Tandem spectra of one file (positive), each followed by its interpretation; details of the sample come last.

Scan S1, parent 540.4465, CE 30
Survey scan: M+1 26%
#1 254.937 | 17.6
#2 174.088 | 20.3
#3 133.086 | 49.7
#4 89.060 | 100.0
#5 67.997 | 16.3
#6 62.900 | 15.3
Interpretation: Tentatively CCCCCCCCCCCCCCOCCOCCOCCOCCOCCOCCOCCO or a related isomer (C28H58O8, [M+NH4]+). Likely class: Organooxygen compounds. This scan alone may not settle the call. Observed at 1.7 min.
Candidates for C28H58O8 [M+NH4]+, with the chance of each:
  0.53 CCCCCCCCCCCCCCOCCOCCOCCOCCOCCOCCOCCO
  0.47 something else

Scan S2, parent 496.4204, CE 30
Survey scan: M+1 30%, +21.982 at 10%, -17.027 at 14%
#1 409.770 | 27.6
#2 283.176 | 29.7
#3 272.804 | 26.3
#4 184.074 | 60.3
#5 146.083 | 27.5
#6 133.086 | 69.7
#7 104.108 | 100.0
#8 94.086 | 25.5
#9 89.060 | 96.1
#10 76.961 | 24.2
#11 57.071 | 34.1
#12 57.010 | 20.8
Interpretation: Unknown. Observed at 1.7 min.

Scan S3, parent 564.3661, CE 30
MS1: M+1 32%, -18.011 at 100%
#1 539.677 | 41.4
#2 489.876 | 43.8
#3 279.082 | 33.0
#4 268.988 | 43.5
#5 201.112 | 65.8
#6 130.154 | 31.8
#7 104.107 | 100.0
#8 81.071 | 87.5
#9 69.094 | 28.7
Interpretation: Probably PE 23:1, C28H54NO8P, as [M+H]+. This scan alone may not settle the call. Observed at 1.7 min.
Fragment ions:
  81.071 C6H9+
  104.107 C5H14NO+
  201.112 C10H17O4+

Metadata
Species: Homo sapiens
Instrument: Thermo Q Exactive Orbitrap
Sample: method: reversed-phase C18, positive mode; extract: methanol; material: whole blood; clinical group: MSUD after liver transplant; sample source: Whole blood; chromatography: Reversed phase; Phenomenex Kinetex C18 (30 x 2.1mm,1.7um)
Study: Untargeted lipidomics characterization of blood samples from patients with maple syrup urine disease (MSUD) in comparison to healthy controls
